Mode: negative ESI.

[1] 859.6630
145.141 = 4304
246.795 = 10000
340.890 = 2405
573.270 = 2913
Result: Best ion formula, uncertain: C52H91O9-. A better scan would help confirm this. Some main peaks are unassigned, so the spectrum may be mixed. Elutes at 6.2 min. Collision energy 20.

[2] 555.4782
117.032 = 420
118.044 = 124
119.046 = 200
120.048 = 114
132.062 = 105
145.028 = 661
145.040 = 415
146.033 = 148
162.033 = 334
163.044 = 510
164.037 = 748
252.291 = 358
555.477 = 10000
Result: Best ion formula, uncertain: C37H63O3-. Another ion of the same compound would help confirm this. Elutes at 6.4 min. Collision energy 20.

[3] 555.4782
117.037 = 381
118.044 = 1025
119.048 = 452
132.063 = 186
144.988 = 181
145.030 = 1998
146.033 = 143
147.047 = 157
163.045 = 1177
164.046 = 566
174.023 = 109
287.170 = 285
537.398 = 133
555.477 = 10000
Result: Best ion formula, uncertain: C37H63O3-. Another ion of the same compound would help confirm this. Elutes at 6.4 min. Collision energy 20.
Peak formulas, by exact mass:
145.030: C9H5O2-
555.477: C37H63O3- (precursor)

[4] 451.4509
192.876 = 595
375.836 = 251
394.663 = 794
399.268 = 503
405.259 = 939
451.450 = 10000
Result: Composition C30H59O2-; not identified further. A better scan would help confirm this. Elutes at 6.3 min. Collision energy 20.

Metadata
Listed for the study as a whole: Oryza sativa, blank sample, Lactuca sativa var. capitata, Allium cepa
Instrument: Waters Xevo G2 Q-Tof
Sample: organism: Actinidia deliciosa; tissue: pericarp
Study: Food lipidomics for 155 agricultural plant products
